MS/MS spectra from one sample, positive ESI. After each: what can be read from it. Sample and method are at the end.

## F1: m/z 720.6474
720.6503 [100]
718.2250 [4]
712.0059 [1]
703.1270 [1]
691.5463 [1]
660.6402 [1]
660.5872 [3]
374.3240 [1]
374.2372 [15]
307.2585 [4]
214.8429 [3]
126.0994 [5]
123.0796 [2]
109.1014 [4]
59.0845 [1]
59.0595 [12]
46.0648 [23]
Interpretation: By mass alone: 109.1014 C8H13+, 59.0595 C2H7N2+, 46.0648 C2H8N+. No confident formula. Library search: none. RT = 995 s

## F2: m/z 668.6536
668.6498 [5] C42H86NO4+ (precursor)
420.4163 [5]
368.3882 [20] C24H50NO+
360.1792 [7]
351.3653 [6]
318.2993 [15] C18H40NO3+
300.2906 [5]
293.2825 [11] C20H37O+
282.2769 [49]
265.2533 [6]
212.9176 [6]
111.1152 [12]
107.0863 [2]
95.0847 [18] C7H11+
85.1000 [7] C6H13+
83.0858 [15] C6H11+
81.0707 [7]
79.0507 [8]
72.0458 [18]
69.0332 [16] C4H5O+
60.0446 [100] C2H6NO+
59.0606 [10]
Interpretation: C42H86NO4+; most likely C42H85NO4 as [M+H]+. No structure assigned. Class: Sphingolipids. RT = 996 s

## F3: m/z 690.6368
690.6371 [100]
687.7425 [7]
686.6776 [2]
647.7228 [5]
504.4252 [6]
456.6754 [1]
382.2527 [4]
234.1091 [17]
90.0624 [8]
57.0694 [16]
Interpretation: Composition C42H85NNaO4+; not identified further. This ion alone may not settle the call. RT = 997 s

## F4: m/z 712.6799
712.6796 [77] C44H90NO5+ (precursor)
708.4549 [2]
708.0375 [2]
695.6765 [6]
695.0604 [2]
694.8132 [2]
694.6716 [100] C44H88NO4+ (H2O lost)
677.9070 [2]
676.6627 [17]
658.6444 [5]
646.6487 [4] C43H84NO2+ (CH6O3 lost)
580.3928 [2]
426.3929 [2]
346.3279 [4]
328.3222 [9]
310.3096 [14] C20H40NO+
293.2826 [7] C20H37O+
292.2961 [3]
235.2082 [4]
121.0996 [5]
104.1061 [4] C5H14NO+
67.0530 [3]
Interpretation: Tentatively the lipid Cer 44:0;O4 (C44H89NO5, [M+H]+). This scan alone may not settle the call. RT = 998 s

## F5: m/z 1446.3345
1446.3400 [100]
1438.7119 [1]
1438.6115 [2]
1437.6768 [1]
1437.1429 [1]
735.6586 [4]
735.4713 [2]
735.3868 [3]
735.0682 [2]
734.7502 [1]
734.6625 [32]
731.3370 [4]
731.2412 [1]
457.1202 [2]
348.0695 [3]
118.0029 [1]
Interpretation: Composition C88H178N2NaO10+; not identified further. This ion alone may not settle the call. RT = 1000 s

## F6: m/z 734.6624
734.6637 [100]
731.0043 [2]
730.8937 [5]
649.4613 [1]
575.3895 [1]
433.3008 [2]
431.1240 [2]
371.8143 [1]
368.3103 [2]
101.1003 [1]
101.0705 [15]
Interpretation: Composition C44H89NNaO5+; not identified further. This ion alone may not settle the call. RT = 1004 s

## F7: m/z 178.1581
178.1589 [100] C12H20N+ (precursor)
163.1633 [3]
163.1342 [34] C11H17N+•
149.1180 [27]
134.1320 [1]
134.0965 [26] C9H12N+ (C3H8 lost)
77.0376 [53] C6H5+
Interpretation: C12H20N+; most likely C12H19N as [M+H]+. No structure assigned. This scan alone may not settle the call. RT = 1039 s

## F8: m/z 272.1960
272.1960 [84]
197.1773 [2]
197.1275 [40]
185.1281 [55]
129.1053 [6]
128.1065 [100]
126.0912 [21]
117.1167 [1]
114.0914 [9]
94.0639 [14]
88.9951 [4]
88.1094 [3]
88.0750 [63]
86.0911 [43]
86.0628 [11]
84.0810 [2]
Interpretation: Formula candidates: C13H26N3O3+ (score 0.68, explains 67%). If right, neutral C13H25N3O3, [M+H]+. Assuming C13H26N3O3+: main product ions: 197.1275 C10H17N2O2+, 185.1281 C9H17N2O2+, 128.1065 C7H14NO+, 126.0912 C7H12NO+, 114.0914 C6H12NO+, 88.0750 C4H10NO+. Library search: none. RT = 1047 s

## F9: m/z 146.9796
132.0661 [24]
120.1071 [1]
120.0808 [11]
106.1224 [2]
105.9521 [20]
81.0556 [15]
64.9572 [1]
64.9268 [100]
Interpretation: Reads as inorganic or metal-containing ion. RT = 1055 s

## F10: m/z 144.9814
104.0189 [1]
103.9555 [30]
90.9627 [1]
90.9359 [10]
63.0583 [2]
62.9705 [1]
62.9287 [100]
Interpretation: Tentative composition C2H7ClO3P+. This scan alone may not settle the call. Much of the strong signal is not assigned to this ion. RT = 1056 s

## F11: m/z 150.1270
135.1029 [44]
134.1560 [5]
134.0981 [100]
122.1454 [5]
122.0909 [73]
121.0880 [12] C8H11N+•
120.0780 [22]
106.0649 [85] C7H8N+ (C3H8 lost)
103.0448 [8]
79.0964 [2]
79.0875 [3]
79.0535 [88] C6H7+ (C4H9N lost)
77.0780 [3]
77.0382 [46] C6H5+ (C4H11N lost)
49.0551 [7]
Interpretation: Composition C10H16N+; not identified further. This scan alone may not settle the call. RT = 1061 s

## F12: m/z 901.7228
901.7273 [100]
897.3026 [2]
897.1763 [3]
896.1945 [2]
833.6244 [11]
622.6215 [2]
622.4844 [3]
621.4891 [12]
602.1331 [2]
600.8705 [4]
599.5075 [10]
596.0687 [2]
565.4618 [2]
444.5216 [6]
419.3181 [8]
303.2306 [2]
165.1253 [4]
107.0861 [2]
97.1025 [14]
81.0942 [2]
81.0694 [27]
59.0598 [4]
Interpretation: Tentative composition C57H98NaO6+. RT = 1063 s

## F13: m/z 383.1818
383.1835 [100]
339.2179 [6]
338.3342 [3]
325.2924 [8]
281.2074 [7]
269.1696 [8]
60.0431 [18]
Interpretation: Tentative composition C21H28NaO5+. This scan alone may not settle the call. RT = 1079 s

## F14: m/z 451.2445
337.8838 [12]
295.2212 [3]
295.1510 [100] C12H19N6O3+
221.1131 [20] C9H13N6O+
146.8602 [8]
Interpretation: Tentative composition C24H31N6O3+. RT = 1081 s

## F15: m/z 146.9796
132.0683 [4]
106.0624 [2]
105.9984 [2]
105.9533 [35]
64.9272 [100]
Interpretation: Reads as inorganic or metal-containing ion. RT = 1089 s

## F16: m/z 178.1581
148.1129 [22]
134.8896 [9]
134.1402 [2]
134.0957 [100] C9H12N+ (C3H8 lost)
122.1462 [3]
117.0572 [26]
93.0693 [28] C7H9+ (C5H11N lost)
81.0695 [5] C6H9+ (C6H11N lost)
79.0536 [11] C6H7+ (C6H13N lost)
77.0365 [21]
54.0560 [3]
54.0339 [32] C3H4N+
42.0318 [6]
Interpretation: C12H20N+; most likely C12H19N as [M+H]+. No structure assigned. RT = 1094 s

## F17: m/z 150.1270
135.1265 [3]
135.1027 [32]
134.0963 [100] C9H12N+ (CH4 lost)
121.1169 [4]
121.0875 [53] C8H11N+•
120.1528 [2]
120.0812 [26] C8H10N+ (C2H6 lost)
106.0645 [33] C7H8N+ (C3H8 lost)
93.0564 [4]
92.0503 [34]
91.0912 [1]
91.0535 [29] C7H7+ (C3H9N lost)
79.1128 [1]
79.0535 [9] C6H7+ (C4H9N lost)
77.0393 [27] C6H5+ (C4H11N lost)
Interpretation: Composition C10H16N+; not identified further. This scan alone may not settle the call. RT = 1095 s

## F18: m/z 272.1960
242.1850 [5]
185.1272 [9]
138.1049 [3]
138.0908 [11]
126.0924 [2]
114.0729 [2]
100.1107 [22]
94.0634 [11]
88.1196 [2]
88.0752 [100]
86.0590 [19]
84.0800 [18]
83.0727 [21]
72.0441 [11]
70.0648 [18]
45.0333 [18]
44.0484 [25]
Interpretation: Formula candidates: C13H26N3O3+ (score 0.59, explains 63%). If right, neutral C13H25N3O3, [M+H]+. Assuming C13H26N3O3+: fragments: 242.1850 C12H24N3O2+, 185.1272 C9H17N2O2+, 138.0908 C8H12NO+, 88.0752 C4H10NO+, 86.0590 C4H8NO+, 84.0800 C5H10N+, 72.0441 C3H6NO+, 70.0648 C4H8N+, 45.0333 C2H5O+, 44.0484 C2H6N+. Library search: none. RT = 1099 s

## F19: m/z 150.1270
135.1029 [29]
134.0967 [100] C9H12N+ (CH4 lost)
121.0881 [45] C8H11N+•
120.1411 [2]
120.0794 [56]
106.0637 [36]
92.0529 [27]
91.0871 [2]
91.0551 [42]
79.1118 [2]
79.1026 [1]
79.0872 [4]
79.0543 [85] C6H7+ (C4H9N lost)
77.0382 [30] C6H5+ (C4H11N lost)
67.0545 [12] C5H7+ (C5H9N lost)
65.0381 [8] C5H5+ (C5H11N lost)
Interpretation: Composition C10H16N+; not identified further. This scan alone may not settle the call. RT = 1130 s

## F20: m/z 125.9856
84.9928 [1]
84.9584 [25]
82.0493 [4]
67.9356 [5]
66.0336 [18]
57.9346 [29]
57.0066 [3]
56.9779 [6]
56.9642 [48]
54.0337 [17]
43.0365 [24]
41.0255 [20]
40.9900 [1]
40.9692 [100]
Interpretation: Reads as inorganic or metal-containing ion. RT = 1132 s

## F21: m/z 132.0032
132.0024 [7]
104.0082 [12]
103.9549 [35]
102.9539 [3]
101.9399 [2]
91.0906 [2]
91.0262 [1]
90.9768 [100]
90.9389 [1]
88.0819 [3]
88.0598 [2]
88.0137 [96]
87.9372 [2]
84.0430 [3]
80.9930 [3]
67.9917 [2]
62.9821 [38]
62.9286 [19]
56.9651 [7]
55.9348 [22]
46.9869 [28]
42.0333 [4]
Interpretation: Reads as inorganic or metal-containing ion. This scan alone may not settle the call. RT = 1140 s

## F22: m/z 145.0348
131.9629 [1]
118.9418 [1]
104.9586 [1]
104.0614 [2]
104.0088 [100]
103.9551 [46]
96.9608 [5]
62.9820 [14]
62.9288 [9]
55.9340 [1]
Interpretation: Reads as inorganic or metal-containing ion. This scan alone may not settle the call. RT = 1142 s

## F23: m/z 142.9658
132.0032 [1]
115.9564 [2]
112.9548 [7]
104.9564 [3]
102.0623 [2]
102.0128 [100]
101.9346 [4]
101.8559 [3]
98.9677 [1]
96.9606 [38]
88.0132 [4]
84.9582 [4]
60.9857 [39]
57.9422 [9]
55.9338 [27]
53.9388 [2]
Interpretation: Tentative composition C3H5Cl2O2+. Much of the strong signal is not assigned to this ion. RT = 1157 s

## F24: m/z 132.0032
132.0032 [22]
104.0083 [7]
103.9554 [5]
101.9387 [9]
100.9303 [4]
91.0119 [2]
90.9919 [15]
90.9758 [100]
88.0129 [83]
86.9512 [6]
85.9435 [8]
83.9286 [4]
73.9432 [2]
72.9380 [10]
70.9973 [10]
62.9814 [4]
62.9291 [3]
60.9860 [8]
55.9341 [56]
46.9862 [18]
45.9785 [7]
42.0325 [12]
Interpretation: Reads as inorganic or metal-containing ion. This scan alone may not settle the call. RT = 1172 s

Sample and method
Source: Aspergillus section Flavi
Mass spectrometer: Agilent Quadrupole Time-of-Flight LC/MS
Time: 7 days
Extract: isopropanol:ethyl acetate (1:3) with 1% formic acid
Material: agar culture plugs
Medium: Czapek yeast agar (CYA)
Data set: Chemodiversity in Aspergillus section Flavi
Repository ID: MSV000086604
